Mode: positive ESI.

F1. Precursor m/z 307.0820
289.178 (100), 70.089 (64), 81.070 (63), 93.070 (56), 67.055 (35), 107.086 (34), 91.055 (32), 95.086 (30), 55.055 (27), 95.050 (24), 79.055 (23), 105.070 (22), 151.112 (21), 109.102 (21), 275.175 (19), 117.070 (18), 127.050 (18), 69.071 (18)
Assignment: Best ion formula, uncertain: C16H11N4O3+. This spectrum alone may not be enough to confirm it. Elutes at 4.8 min.

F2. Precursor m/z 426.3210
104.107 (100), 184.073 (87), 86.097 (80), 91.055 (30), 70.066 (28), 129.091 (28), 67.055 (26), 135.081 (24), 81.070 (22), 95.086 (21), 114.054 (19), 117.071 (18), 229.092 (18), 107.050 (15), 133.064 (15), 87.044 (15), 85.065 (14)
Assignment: By mass alone: 117.071 C9H9+, 104.107 C5H14NO+, 95.086 C7H11+, 91.055 C7H7+, 87.044 C4H7O2+, 86.097 C5H12N+, 81.070 C6H9+, 70.066 C4H8N+, 67.055 C5H7+. Elutes at 4.7 min.

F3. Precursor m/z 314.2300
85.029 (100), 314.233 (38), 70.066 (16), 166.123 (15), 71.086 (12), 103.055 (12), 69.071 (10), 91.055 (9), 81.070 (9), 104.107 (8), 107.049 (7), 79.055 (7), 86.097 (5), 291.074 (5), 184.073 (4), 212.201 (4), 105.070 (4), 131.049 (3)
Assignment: Composition C17H32NO4+; not identified further. Likely class: Fatty Acyls. This scan alone may not settle the call. Elutes at 4.7 min.
Annotated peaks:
- 314.233 C17H32NO4+ precursor
- 212.201 C13H26NO+
- 166.123 C10H16NO+
- 107.049 C7H7O+
- 104.107 C5H14NO+
- 103.055 C8H7+
- 91.055 C7H7+
- 86.097 C5H12N+
- 85.029 C4H5O2+
- 81.070 C6H9+
- 79.055 C6H7+
- 71.086 C5H11+
- 70.066 C4H8N+
- 69.071 C5H9+

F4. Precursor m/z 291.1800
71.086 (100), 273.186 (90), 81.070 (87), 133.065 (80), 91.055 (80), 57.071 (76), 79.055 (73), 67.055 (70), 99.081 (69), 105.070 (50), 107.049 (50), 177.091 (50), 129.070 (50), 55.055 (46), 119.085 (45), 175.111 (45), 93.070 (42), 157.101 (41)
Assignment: Likely formula C14H26O6 ([M+H]+, ion C14H27O6+). This scan alone may not settle the call. Elutes at 4.8 min.
Possible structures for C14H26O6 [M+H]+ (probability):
- 6-[2-(2-butoxyethoxy)ethoxy]-6-oxohexanoic acid, CCCCOCCOCCOC(=O)CCCCC(=O)O 42%
- none of these 58%
Annotated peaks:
- 177.091 C11H13O2+
- 175.111 C12H15O+
- 157.101 C12H13+
- 133.065 C9H9O+
- 129.070 C10H9+
- 119.085 C9H11+
- 107.049 C7H7O+
- 105.070 C8H9+
- 99.081 C6H11O+
- 93.070 C7H9+
- 91.055 C7H7+
- 81.070 C6H9+
- 79.055 C6H7+
- 71.086 C5H11+
- 67.055 C5H7+
- 57.071 C4H9+
- 55.055 C4H7+

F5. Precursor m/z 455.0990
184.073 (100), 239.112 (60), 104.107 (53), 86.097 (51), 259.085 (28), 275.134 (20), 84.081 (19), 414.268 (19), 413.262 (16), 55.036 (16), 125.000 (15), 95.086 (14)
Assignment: By mass alone: 104.107 C5H14NO+, 95.086 C7H11+, 86.097 C5H12N+, 84.081 C5H10N+. Elutes at 4.7 min.

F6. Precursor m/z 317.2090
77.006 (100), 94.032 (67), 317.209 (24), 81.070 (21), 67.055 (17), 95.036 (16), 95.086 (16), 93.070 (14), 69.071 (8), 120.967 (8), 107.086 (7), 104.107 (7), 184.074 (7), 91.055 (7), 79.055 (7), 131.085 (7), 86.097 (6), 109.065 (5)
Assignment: Composition C20H29O3+; not identified further. This scan alone may not settle the call. Much of the strong signal is not assigned to this ion. Elutes at 4.7 min.

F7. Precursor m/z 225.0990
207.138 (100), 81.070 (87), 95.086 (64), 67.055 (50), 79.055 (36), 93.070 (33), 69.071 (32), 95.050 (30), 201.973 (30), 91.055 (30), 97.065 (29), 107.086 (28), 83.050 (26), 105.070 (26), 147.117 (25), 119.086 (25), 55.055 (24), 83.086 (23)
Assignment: By mass alone: 119.086 C9H11+, 107.086 C8H11+, 105.070 C8H9+, 95.086 C7H11+, 93.070 C7H9+, 91.055 C7H7+, 83.086 C6H11+, 81.070 C6H9+, 79.055 C6H7+, 69.071 C5H9+, 67.055 C5H7+, 55.055 C4H7+. Elutes at 4.7 min.

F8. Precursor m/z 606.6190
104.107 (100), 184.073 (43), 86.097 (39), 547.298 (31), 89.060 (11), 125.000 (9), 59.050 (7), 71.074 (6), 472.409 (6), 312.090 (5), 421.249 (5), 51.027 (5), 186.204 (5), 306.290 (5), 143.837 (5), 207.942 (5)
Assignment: By mass alone: 104.107 C5H14NO+, 89.060 C4H9O2+, 86.097 C5H12N+, 59.050 C3H7O+. Elutes at 4.7 min.

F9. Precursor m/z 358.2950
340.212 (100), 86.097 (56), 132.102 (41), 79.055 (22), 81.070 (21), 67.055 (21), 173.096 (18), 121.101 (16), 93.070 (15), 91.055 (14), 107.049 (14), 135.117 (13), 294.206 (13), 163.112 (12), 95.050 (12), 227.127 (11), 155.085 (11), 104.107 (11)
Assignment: Best ion formula, uncertain: C20H40NO4+. This scan alone may not settle the call. Elutes at 4.7 min.
Annotated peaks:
- 173.096 C12H13O+
- 163.112 C11H15O+
- 155.085 C12H11+
- 135.117 C10H15+
- 121.101 C9H13+
- 107.049 C7H7O+
- 95.050 C6H7O+
- 93.070 C7H9+
- 91.055 C7H7+
- 81.070 C6H9+
- 79.055 C6H7+
- 67.055 C5H7+

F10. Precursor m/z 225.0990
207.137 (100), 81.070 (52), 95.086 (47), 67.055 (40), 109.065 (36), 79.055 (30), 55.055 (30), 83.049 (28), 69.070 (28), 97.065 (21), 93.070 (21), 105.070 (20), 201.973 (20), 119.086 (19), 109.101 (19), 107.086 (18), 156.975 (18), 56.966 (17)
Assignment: By mass alone: 107.086 C8H11+, 105.070 C8H9+, 95.086 C7H11+, 93.070 C7H9+, 81.070 C6H9+, 79.055 C6H7+, 69.070 C5H9+, 67.055 C5H7+, 55.055 C4H7+. Elutes at 4.7 min.

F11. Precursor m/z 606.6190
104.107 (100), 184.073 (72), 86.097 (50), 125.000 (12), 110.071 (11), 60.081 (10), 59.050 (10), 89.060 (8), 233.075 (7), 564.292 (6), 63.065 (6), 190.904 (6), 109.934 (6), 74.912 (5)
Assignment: By mass alone: 104.107 C5H14NO+, 89.060 C4H9O2+, 86.097 C5H12N+, 60.081 C3H10N+, 59.050 C3H7O+. Elutes at 4.7 min.

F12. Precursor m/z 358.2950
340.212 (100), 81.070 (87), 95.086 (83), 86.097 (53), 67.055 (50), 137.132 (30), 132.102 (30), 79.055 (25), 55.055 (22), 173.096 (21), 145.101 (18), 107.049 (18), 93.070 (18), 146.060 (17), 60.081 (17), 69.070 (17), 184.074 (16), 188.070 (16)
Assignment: Composition C20H40NO4+; not identified further. This scan alone may not settle the call. Elutes at 4.7 min.
Annotated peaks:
- 173.096 C12H13O+
- 145.101 C11H13+
- 137.132 C10H17+
- 107.049 C7H7O+
- 95.086 C7H11+
- 93.070 C7H9+
- 81.070 C6H9+
- 79.055 C6H7+
- 69.070 C5H9+
- 67.055 C5H7+
- 55.055 C4H7+

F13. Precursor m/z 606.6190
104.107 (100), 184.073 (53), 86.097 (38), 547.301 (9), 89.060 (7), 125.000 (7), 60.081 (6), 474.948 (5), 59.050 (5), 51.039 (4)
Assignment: By mass alone: 104.107 C5H14NO+, 89.060 C4H9O2+, 86.097 C5H12N+, 60.081 C3H10N+, 59.050 C3H7O+. Elutes at 4.7 min.

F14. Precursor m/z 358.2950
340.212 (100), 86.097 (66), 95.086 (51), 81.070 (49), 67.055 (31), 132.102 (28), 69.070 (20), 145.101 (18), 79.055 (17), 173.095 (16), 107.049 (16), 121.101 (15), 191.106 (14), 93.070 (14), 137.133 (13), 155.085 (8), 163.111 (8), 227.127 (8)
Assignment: Composition C20H40NO4+; not identified further. This scan alone may not settle the call. Elutes at 4.8 min.
Annotated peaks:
- 191.106 C12H15O2+
- 173.095 C12H13O+
- 163.111 C11H15O+
- 155.085 C12H11+
- 145.101 C11H13+
- 137.133 C10H17+
- 132.102 C6H14NO2+
- 121.101 C9H13+
- 107.049 C7H7O+
- 95.086 C7H11+
- 93.070 C7H9+
- 86.097 C5H12N+
- 81.070 C6H9+
- 79.055 C6H7+
- 69.070 C5H9+
- 67.055 C5H7+

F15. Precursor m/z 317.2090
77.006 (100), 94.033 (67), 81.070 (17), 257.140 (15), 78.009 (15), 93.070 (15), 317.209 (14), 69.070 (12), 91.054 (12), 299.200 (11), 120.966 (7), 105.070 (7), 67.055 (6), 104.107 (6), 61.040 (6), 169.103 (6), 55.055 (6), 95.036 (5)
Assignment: Best ion formula, uncertain: C20H29O3+. This scan alone may not settle the call. Much of the strong signal is not assigned to this ion. Elutes at 4.7 min.

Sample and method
Organism or sample type: Papio
Acquired on: Q Exactive
Preparation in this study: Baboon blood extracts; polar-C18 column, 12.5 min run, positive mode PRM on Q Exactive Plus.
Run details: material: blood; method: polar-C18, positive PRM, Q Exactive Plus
Title: Massive UTEP BB Pos PRM 04192019
